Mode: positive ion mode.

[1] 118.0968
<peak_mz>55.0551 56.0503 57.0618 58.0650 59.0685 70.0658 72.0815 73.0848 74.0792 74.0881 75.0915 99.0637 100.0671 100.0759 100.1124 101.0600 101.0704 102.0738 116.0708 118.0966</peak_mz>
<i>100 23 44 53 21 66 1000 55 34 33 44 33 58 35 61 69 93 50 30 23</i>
Low-mass fragments fit 101.0704 C4H9N2O+, 72.0815 C4H10N+, 70.0658 C4H8N+, 58.0650 C3H8N+. Formula: undetermined. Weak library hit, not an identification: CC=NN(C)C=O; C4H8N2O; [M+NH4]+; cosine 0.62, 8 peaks. The spectrum may be mixed. Elutes at 16.7 min. CE 30.

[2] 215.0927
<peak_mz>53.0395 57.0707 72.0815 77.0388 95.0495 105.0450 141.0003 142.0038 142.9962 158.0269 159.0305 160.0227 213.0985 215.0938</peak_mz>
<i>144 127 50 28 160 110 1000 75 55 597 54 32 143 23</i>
Precursor loses C6H10O5 to 53.0395. Low-mass fragments fit 105.0450 C6H5N2+, 95.0495 C6H7O+. Formula: undetermined. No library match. Elutes at 16.7 min. CE 30.

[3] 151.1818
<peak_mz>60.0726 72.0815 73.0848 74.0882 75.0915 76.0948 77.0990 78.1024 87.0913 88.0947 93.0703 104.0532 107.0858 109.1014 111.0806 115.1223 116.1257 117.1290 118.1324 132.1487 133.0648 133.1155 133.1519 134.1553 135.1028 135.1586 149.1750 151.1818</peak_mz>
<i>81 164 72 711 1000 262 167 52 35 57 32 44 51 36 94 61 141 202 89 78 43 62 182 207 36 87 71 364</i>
Precursor loses NH3 to 134.1553. Formula: undetermined. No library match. Elutes at 17.0 min. CE 30.

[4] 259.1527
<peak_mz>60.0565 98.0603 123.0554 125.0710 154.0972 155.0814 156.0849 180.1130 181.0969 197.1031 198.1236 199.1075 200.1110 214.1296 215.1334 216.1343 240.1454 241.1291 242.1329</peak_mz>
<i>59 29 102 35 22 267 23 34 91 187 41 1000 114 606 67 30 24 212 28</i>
Low-mass fragments fit 123.0554 C6H7N2O+. Formula: undetermined. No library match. The spectrum may be mixed. Elutes at 17.2 min. CE 30.

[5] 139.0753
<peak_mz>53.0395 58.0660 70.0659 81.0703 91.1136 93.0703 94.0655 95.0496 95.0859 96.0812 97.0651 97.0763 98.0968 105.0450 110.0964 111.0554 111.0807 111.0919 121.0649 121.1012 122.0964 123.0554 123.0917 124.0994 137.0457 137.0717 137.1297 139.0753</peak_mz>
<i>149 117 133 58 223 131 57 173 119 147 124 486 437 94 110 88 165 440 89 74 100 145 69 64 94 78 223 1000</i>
Precursor loses CO to 111.0807. Low-mass fragments fit 123.0554 C6H7N2O+, 121.0649 C8H9O+, 111.0807 C7H11O+, 111.0554 C5H7N2O+, 97.0763 C5H9N2+, 97.0651 C6H9O+, 95.0859 C7H11+, 95.0496 C6H7O+, 94.0655 C6H8N+, 93.0703 C7H9+, 81.0703 C6H9+. Formula: undetermined. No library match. The spectrum may be mixed. Elutes at 17.2 min. CE 30.

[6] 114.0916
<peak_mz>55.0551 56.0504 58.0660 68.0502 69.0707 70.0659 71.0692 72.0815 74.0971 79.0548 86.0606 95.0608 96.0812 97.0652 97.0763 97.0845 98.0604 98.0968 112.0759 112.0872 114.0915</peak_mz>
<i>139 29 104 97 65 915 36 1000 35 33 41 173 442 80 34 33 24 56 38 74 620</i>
C6H12NO+; most likely C6H11NO as [M+H]+. No structure assigned. Elutes at 17.4 min. CE 30.
Fragment ions: 55.0551 = C4H7+ (loss of C2H5NO) | 58.0660 = C3H8N+ (loss of C3H4O) | 68.0502 = C4H6N+ (loss of C2H6O) | 69.0707 = C5H9+ (loss of CH3NO) | 70.0659 = C4H8N+ (loss of C2H4O) | 72.0815 = C4H10N+ (loss of C2H2O) | 86.0606 = C4H8NO+ (loss of C2H4) | 96.0812 = C6H10N+ (loss of H2O) | 97.0652 = C6H9O+ (loss of NH3) | 114.0915 = C6H12NO+ precursor

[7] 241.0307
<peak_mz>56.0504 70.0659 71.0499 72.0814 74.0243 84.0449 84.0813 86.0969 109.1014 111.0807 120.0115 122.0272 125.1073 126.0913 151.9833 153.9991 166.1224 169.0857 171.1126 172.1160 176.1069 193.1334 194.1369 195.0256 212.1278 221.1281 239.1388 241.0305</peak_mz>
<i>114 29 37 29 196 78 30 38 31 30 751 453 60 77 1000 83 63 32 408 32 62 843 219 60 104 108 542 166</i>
[M+H]+ of C6H12N2O4S2; probably Cystine, NC(CSSCC(N)C(=O)O)C(=O)O or a near isomer. Likely class: Carboxylic acids and derivatives. Elutes at 17.4 min. CE 30.
Ranked candidates for C6H12N2O4S2 [M+H]+: Cystine, NC(CSSCC(N)C(=O)O)C(=O)O 0.25 | other 0.75
Fragment ions: 56.0504 = C3H6N+ | 74.0243 = C2H4NO2+ | 84.0449 = C4H6NO+ | 120.0115 = C3H6NO2S+ | 122.0272 = C3H8NO2S+ | 151.9833 = C3H6NO2S2+ (loss of C3H7NO2) | 153.9991 = C3H8NO2S2+ (loss of C3H5NO2) | 195.0256 = C5H11N2O2S2+ (loss of CH2O2) | 241.0305 = C6H13N2O4S2+ precursor

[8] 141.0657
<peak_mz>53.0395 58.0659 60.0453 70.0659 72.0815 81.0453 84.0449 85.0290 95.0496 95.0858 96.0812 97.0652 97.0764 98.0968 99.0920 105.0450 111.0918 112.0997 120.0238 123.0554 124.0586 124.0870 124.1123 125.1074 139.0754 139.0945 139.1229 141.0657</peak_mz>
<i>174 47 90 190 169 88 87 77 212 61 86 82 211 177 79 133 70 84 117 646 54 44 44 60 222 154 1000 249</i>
C6H9N2O2+; most likely C6H8N2O2 as [M+H]+. No structure assigned. The spectrum may be mixed. Elutes at 17.4 min. CE 30.

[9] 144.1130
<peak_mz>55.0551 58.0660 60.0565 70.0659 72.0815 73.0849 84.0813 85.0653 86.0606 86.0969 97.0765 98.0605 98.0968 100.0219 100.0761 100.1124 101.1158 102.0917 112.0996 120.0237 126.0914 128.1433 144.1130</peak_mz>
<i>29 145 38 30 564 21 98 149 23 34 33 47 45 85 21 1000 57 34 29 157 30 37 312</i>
Composition C6H14N3O+; not identified further. May be an in-source fragment. The spectrum may be mixed. Elutes at 17.4 min. CE 30.

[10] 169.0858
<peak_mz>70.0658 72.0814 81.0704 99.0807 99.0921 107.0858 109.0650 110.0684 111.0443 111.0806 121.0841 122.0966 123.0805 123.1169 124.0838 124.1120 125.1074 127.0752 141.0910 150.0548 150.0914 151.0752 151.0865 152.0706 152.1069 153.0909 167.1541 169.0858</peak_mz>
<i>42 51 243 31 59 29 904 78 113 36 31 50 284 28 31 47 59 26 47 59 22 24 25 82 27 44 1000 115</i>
C9H13O3+; most likely C9H12O3 as [M+H]+. No structure assigned. Elutes at 17.5 min. CE 30.
Fragment ions: 81.0704 = C6H9+ (loss of C3H4O3) | 109.0650 = C7H9O+ (loss of C2H4O2) | 111.0443 = C6H7O2+ (loss of C3H6O) | 123.0805 = C8H11O+ (loss of CH2O2) | 141.0910 = C8H13O2+ (loss of CO) | 169.0858 = C9H13O3+ precursor

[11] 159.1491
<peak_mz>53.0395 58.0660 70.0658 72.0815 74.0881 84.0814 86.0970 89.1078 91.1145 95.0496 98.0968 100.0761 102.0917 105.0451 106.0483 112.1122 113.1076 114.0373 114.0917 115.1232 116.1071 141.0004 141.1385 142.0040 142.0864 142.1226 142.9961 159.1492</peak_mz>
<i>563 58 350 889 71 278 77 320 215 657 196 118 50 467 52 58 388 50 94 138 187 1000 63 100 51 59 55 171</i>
C8H19N2O+; most likely C8H18N2O as [M+H]+. No structure assigned. Elutes at 17.6 min. CE 30.
Fragment ions: 53.0395 = C4H5+ | 58.0660 = C3H8N+ | 70.0658 = C4H8N+ (loss of C4H11NO) | 72.0815 = C4H10N+ (loss of C4H9NO) | 84.0814 = C5H10N+ (loss of C3H9NO) | 86.0970 = C5H12N+ (loss of C3H7NO) | 89.1078 = C4H13N2+ (loss of C4H6O) | 98.0968 = C6H12N+ (loss of C2H7NO) | 100.0761 = C5H10NO+ (loss of C3H9N) | 102.0917 = C5H12NO+ (loss of C3H7N) | 112.1122 = C7H14N+ (loss of CH5NO) | 113.1076 = C6H13N2+ (loss of C2H6O) | 114.0917 = C6H12NO+ (loss of C2H7N) | 115.1232 = C6H15N2+ (loss of C2H4O) | 116.1071 = C6H14NO+ (loss of C2H5N) | 141.1385 = C8H17N2+ (loss of H2O) | 142.1226 = C8H16NO+ (loss of NH3) | 159.1492 = C8H19N2O+ precursor

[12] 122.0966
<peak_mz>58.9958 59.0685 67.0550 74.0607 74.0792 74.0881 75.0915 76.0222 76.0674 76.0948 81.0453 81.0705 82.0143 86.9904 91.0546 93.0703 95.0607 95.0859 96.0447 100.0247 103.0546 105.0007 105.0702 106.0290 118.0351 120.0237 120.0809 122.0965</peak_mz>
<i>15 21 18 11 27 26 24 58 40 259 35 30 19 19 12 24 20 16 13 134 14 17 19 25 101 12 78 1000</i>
Best ion formula, uncertain: C8H12N+. This ion alone may not settle the call. Elutes at 17.7 min. CE 30.

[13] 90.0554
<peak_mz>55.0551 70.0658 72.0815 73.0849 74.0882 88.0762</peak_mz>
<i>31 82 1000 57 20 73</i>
Formula: undetermined. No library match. Elutes at 17.7 min. CE 30.

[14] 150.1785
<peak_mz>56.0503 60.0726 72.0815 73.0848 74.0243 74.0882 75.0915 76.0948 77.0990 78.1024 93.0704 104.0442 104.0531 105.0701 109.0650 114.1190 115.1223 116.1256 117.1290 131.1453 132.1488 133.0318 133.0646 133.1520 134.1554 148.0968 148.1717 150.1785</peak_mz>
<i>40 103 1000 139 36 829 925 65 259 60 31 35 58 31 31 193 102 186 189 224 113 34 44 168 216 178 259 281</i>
Precursor loses NH3 to 133.1520. Formula: undetermined. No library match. Elutes at 18.0 min. CE 30.

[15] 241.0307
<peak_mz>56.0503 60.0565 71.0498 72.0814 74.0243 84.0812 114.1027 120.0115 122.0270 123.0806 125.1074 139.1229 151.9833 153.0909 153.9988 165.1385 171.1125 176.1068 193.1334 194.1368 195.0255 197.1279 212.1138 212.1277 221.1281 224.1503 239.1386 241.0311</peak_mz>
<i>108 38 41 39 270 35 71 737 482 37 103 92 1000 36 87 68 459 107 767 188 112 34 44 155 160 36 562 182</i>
[M+H]+ of C6H12N2O4S2; probably Cystine, NC(CSSCC(N)C(=O)O)C(=O)O or a near isomer. Likely class: Carboxylic acids and derivatives. Elutes at 18.1 min. CE 30.
Ranked candidates for C6H12N2O4S2 [M+H]+: Cystine, NC(CSSCC(N)C(=O)O)C(=O)O 0.25 | other 0.75
Fragment ions: 56.0503 = C3H6N+ | 71.0498 = C4H7O+ | 74.0243 = C2H4NO2+ | 120.0115 = C3H6NO2S+ | 122.0270 = C3H8NO2S+ | 151.9833 = C3H6NO2S2+ (loss of C3H7NO2) | 153.9988 = C3H8NO2S2+ (loss of C3H5NO2) | 195.0255 = C5H11N2O2S2+ (loss of CH2O2) | 241.0311 = C6H13N2O4S2+ precursor

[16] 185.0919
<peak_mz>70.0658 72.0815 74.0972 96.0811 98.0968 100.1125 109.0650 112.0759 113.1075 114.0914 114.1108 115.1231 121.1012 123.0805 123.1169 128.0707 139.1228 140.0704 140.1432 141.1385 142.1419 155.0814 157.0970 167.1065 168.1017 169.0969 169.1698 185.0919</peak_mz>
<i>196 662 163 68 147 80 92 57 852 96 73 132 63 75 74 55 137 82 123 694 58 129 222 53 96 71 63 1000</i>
C8H13N2O3+; most likely C8H12N2O3 as [M+H]+. No structure assigned. Elutes at 18.1 min. CE 30.
Fragment ions: 70.0658 = C4H8N+ | 72.0815 = C4H10N+ | 96.0811 = C6H10N+ (loss of C2H3NO3) | 98.0968 = C6H12N+ (loss of C2HNO3) | 109.0650 = C7H9O+ (loss of CH4N2O2) | 112.0759 = C6H10NO+ (loss of C2H3NO2) | 113.1075 = C6H13N2+ (loss of C2O3) | 114.0914 = C6H12NO+ (loss of C2HNO2) | 128.0707 = C6H10NO2+ (loss of C2H3NO) | 140.0704 = C7H10NO2+ (loss of CH3NO) | 155.0814 = C7H11N2O2+ (loss of CH2O) | 157.0970 = C7H13N2O2+ (loss of CO) | 185.0919 = C8H13N2O3+ precursor

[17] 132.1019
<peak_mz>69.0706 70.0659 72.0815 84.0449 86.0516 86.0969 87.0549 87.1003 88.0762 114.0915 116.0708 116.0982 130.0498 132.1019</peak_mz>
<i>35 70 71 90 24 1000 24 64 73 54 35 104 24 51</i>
C6H14NO2+; most likely C6H13NO2 as [M+H]+. No structure assigned. Elutes at 18.2 min. CE 30.
Ranked candidates for C6H13NO2 [M+H]+: Isoleucine, CCC(C)C(N)C(=O)O 0.15 | Leucine, CC(C)CC(N)C(=O)O 0.04 | other 0.81
Fragment ions: 70.0659 = C4H8N+ (loss of C2H6O2) | 72.0815 = C4H10N+ (loss of C2H4O2) | 84.0449 = C4H6NO+ (loss of C2H8O) | 86.0969 = C5H12N+ (loss of CH2O2) | 88.0762 = C4H10NO+ (loss of C2H4O) | 114.0915 = C6H12NO+ (loss of H2O) | 132.1019 = C6H14NO2+ precursor

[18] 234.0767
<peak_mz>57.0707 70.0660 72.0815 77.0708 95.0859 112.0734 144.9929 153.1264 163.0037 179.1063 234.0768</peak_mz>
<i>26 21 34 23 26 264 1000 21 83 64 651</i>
C7H17NNaO4S+; most likely C7H17NO4S as [M+Na]+. No structure assigned. Likely class: Organic sulfonic acids and derivatives. Elutes at 18.2 min. CE 30.
Ranked candidates for C7H17NO4S [M+Na]+: C[N+](C)(CCO)CCCS(=O)(=O)[O-] 0.50 | other 0.50
Fragment ions: 112.0734 = C4H11NNaO+ | 144.9929 = C3H6NaO3S+ (loss of C4H11NO) | 163.0037 = C3H8NaO4S+ (loss of C4H9N) | 234.0768 = C7H17NNaO4S+ precursor

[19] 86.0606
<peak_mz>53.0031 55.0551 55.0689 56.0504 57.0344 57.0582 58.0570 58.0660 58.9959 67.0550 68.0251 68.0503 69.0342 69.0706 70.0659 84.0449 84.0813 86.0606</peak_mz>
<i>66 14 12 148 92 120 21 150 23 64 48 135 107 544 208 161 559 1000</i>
Low-mass fragments fit 84.0449 C4H6NO+. Commonly read as 84.0449 (glutamate or glutamine fragment), though other structures fit. Formula: undetermined. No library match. The spectrum may be mixed. Elutes at 18.2 min. CE 30.

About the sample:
Organism or sample type: Mus musculus gut microbiota
Instrument: Thermo Q Exactive Orbitrap
Study design: Fecal microbiota from mice were cultured anaerobically with 13C-labelled inulin or 13C-cellulose to trace fiber-derived metabolites. The design pairs each mouse sample across the two fibers, and the culture medium was analysed by stable isotope-resolved metabolomics.
Material: culture medium of fecal microbiota
Method: HILIC positive mode
Time: 24 h
Dose: 4 g/L
Treatment: 13C-inulin
Project: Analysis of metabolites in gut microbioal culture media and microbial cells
